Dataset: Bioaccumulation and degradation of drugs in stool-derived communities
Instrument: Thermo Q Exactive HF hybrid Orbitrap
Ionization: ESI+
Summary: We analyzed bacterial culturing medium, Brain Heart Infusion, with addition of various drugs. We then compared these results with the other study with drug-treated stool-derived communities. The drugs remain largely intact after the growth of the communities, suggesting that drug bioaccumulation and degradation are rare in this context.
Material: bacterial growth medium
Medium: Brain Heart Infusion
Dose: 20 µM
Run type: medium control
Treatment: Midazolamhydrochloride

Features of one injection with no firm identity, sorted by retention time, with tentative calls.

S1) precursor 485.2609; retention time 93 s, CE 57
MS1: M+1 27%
strong (over 40%) | 243.1340 [C11H19N2O4+] / 86.0969 [C5H12N+] / 84.0449 [C4H6NO+]
medium (10 to 40%) | 197.1286 [C10H17N2O2+] / 132.1020 [C6H14NO2+]
weak (up to 10%) | 129.0658 [C5H9N2O2+] / 56.0502 [C3H6N+]
Interpretation: Tentative composition C22H37N4O8+. Likely class: Carboxylic acids and derivatives.

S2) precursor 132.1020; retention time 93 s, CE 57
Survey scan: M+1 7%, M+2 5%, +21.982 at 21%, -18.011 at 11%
strong (over 40%) | 86.0969 [C5H12N+ (CH2O2 lost)]
weak (up to 10%) | 69.0705 [C5H9+ (CH5NO2 lost)]
Interpretation: C6H14NO2+; most likely C6H13NO2 as [M+H]+. No structure assigned. Likely class: Carboxylic acids and derivatives.
Structure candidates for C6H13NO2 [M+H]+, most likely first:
- Leucine, CC(C)CC(N)C(=O)O: 0.34
- Isoleucine, CCC(C)C(N)C(=O)O: 0.08
- Norleucine, CCCCC(N)C(=O)O: 0.04
- none of these: 0.54

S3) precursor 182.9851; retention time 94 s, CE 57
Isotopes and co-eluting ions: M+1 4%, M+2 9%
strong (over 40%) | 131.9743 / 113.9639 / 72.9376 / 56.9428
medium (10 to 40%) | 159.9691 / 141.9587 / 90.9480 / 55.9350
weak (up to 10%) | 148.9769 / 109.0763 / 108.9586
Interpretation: Reads as inorganic or metal-containing ion.

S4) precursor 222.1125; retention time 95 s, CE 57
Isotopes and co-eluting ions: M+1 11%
strong (over 40%) | 176.1071 [C11H14NO+ (CH2O2 lost)]
medium (10 to 40%) | 222.1122 [C12H16NO3+ (precursor)] / 158.0966 [C11H12N+ (CH2O2 + H2O lost)] / 119.0732 [C8H9N+•] / 118.0654 [C8H8N+] / 91.0546 [C7H7+]
weak (up to 10%) | 143.0728 / 117.0575 / 103.0544 [C8H7+] / 79.0547 [C6H7+]
Interpretation: [M+H]+ of C12H15NO3; best candidate, uncertain: 2-(2-oxopropylamino)-3-phenylpropanoic acid, CC(=O)CNC(Cc1ccccc1)C(=O)O. Likely class: Carboxylic acids and derivatives.
Structure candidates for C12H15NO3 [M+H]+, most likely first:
- 2-(2-oxopropylamino)-3-phenylpropanoic acid, CC(=O)CNC(Cc1ccccc1)C(=O)O: 0.65
- none of these: 0.35

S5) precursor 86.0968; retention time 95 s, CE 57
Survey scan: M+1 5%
strong (over 40%) | 86.0968 [C5H12N+ (precursor)] / 69.0704 [C5H9+ (NH3 lost)]
medium (10 to 40%) | 69.0340 / 57.0579 / 56.0501 [C3H6N+ (C2H6 lost)]
weak (up to 10%) | 58.0656 [C3H8N+ (C2H4 lost)]
Interpretation: C5H12N+; most likely C5H11N as [M+H]+. No structure assigned.
Structure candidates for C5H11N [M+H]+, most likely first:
- Piperidine, C1CCNCC1: 0.39
- 3-methylbutan-1-imine, CC(C)CC=N: 0.10
- 2-methylbutan-1-imine, CCC(C)C=N: 0.04
- none of these: 0.47

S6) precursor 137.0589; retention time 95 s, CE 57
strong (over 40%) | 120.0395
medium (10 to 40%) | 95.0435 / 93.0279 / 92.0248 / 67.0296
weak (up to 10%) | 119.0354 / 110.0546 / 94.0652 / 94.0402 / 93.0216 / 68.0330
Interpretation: Fragments with one fitting formula: 94.0402 C4H4N3+, 92.0248 C4H2N3+, 67.0296 C3H3N2+. The spectrum may be mixed.

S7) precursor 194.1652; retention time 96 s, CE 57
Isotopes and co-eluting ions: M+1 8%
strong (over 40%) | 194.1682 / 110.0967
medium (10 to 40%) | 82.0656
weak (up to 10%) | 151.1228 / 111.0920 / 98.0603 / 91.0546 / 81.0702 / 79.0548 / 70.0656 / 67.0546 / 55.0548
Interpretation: Candidate ion formulas, none certain: C11H20N3+, score 0.85. Top candidate: [M+H]+ of C11H19N3. If C11H20N3+: peaks explained: 151.1228 C9H15N2+, 111.0920 C6H11N2+, 110.0967 C7H12N+, 91.0546 C7H7+, 82.0656 C5H8N+, 81.0702 C6H9+, 79.0548 C6H7+, 70.0656 C4H8N+, 67.0546 C5H7+, 55.0548 C4H7+.

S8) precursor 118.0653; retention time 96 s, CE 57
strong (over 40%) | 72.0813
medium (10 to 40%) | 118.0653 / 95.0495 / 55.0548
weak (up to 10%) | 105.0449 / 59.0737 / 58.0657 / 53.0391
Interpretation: Ion formula C8H8N+; adduct and structure open. May be an in-source fragment. Much of the strong signal is not assigned to this ion. The spectrum may be mixed.

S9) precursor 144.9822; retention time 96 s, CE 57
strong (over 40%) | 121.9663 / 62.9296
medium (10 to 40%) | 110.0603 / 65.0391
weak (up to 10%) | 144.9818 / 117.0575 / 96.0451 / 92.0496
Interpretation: Reads as inorganic or metal-containing ion. A better scan would help confirm this.

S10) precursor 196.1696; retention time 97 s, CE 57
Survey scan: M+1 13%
strong (over 40%) | 196.1697 [C12H22NO+ (precursor)]
weak (up to 10%) | 178.1591 [C12H20N+ (H2O lost)] / 161.1327 [C12H17+ (H2O + NH3 lost)] / 149.1324 [C11H17+ (CH5NO lost)] / 133.1014 [C10H13+ (C2H9NO lost)] / 119.0855 [C9H11+ (C3H11NO lost)] / 107.0856 [C8H11+ (C4H11NO lost)] / 98.0967 [C6H12N+ (C6H10O lost)] / 98.0603 [C5H8NO+ (C7H14 lost)] / 95.0859 [C7H11+] / 93.0705 [C7H9+] / 91.0547 [C7H7+] / 84.0811 [C5H10N+] / 84.0447 [C4H6NO+] / 83.0859 [C6H11+] / 81.0703 [C6H9+] / 79.0547 [C6H7+] / 70.0656 [C4H8N+] / 69.0704 [C5H9+] / 67.0548 [C5H7+] / 56.0499 [C3H6N+] / 55.0549 [C4H7+] / 55.0185 [C3H3O+] / 53.0392 [C4H5+]
Interpretation: C12H22NO+; most likely C12H21NO as [M+H]+. No structure assigned.
Structure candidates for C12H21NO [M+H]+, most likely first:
- 5-[(E)-oct-1-enyl]pyrrolidin-2-one, CCCCCCC=CC1CCC(=O)N1: 0.16
- none of these: 0.84

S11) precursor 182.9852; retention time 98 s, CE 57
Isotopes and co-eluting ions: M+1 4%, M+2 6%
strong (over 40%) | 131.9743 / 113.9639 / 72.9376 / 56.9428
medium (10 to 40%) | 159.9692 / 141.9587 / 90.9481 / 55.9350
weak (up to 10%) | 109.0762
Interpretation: Reads as inorganic or metal-containing ion.

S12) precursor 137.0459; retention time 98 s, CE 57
strong (over 40%) | 137.0457 [C5H5N4O+ (precursor)]
medium (10 to 40%) | 120.0396 / 119.0354 [C5H3N4+ (H2O lost)] / 110.0351 [C4H4N3O+ (HCN lost)]
weak (up to 10%) | 112.0504 / 110.0546 / 95.0435 / 95.0374 / 94.0404 [C4H4N3+ (HNCO lost)] / 93.0279 / 93.0216 / 92.0248 [C4H2N3+ (CH3NO lost)] / 82.0405 [C3H4N3+ (C2HNO lost)] / 68.0329 / 67.0296 [C3H3N2+ (C2H2N2O lost)] / 65.0137 [C3HN2+ (C2H4N2O lost)] / 55.0296 [C2H3N2+ (C3H2N2O lost)]
Interpretation: C5H5N4O+; most likely C5H4N4O as [M+H]+. No structure assigned. The spectrum may be mixed.
Structure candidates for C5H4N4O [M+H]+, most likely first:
- Hypoxanthine, Oc1ncnc2nc[nH]c12: 0.07
- Allopurinol, Oc1ncnc2n[nH]cc12: 0.06
- none of these: 0.87

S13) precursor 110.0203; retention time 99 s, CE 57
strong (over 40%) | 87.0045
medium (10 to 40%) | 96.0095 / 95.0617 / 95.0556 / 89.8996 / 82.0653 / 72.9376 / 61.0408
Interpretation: Likely magnesium adduct ion: MgC2H4N3O+. A better scan would help confirm this.

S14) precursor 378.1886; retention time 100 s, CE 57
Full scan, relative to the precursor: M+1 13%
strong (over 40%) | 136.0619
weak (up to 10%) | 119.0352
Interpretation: Candidate ion formulas, none certain: C16H24N7O4+, score 0.25. Fragments with one fitting formula: 136.0619 C5H6N5+, 119.0352 C5H3N4+.

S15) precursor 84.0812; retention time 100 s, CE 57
strong (over 40%) | 84.0813 [C5H10N+ (precursor)]
medium (10 to 40%) | 56.0501 [C3H6N+ (C2H4 lost)]
weak (up to 10%) | 52.0347
Interpretation: Tentative composition C5H10N+.
Structure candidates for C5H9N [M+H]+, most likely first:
- 2-Methylbutyronitrile, CCC(C)C#N: 0.10
- 1-methyl-1-azaspiro[2.2]pentane, CN1CC12CC2: 0.03
- none of these: 0.87

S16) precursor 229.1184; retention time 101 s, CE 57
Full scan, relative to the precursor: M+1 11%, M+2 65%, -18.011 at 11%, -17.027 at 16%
strong (over 40%) | 229.1193 [C10H17N2O4+ (precursor)]
medium (10 to 40%) | 211.1086 [C10H15N2O3+ (H2O lost)] / 193.0976 [C10H13N2O2+ (2 H2O lost)] / 183.0921 / 175.0867 [C10H11N2O+ (3 H2O lost)] / 151.0872 [C8H11N2O+ (C2H6O3 lost)] / 147.0919 [C9H11N2+ (CH6O4 lost)] / 133.0762 [C8H9N2+ (C2H8O4 lost)] / 70.0657 [C4H8N+]
weak (up to 10%) | 211.0868 / 185.1082 / 181.0976 [C9H13N2O2+ (CH4O2 lost)] / 165.1027 [C9H13N2O+ (CH2O2 + H2O lost)] / 163.0871 [C9H11N2O+ (CH6O3 lost)] / 149.0714 [C8H9N2O+ (C2H8O3 lost)] / 145.0762 [C9H9N2+ (CH8O4 lost)] / 139.0870 [C7H11N2O+ (C3H6O3 lost)] / 137.0714 [C7H9N2O+ (C3H8O3 lost)] / 132.0686 [C8H8N2+•] / 132.0119 / 130.0657 [C9H8N+ (CH9NO4 lost)] / 121.0765 [C7H9N2+] / 120.0686 [C7H8N2+•] / 119.0607 [C7H7N2+] / 115.0544 [C9H7+] / 107.0608 [C6H7N2+] / 105.0453 [C6H5N2+] / 95.0496 [C6H7O+] / 92.0501 [C6H6N+] / 86.0065 / 80.0500 [C5H6N+] / 78.0344 [C5H4N+] / 72.0815 [C4H10N+] / 65.0391 [C5H5+] / 61.0291 [C2H5O2+] / 53.0392 [C4H5+]
Interpretation: C10H17N2O4+; most likely C10H16N2O4 as [M+H]+. No structure assigned. Likely class: Diazines.
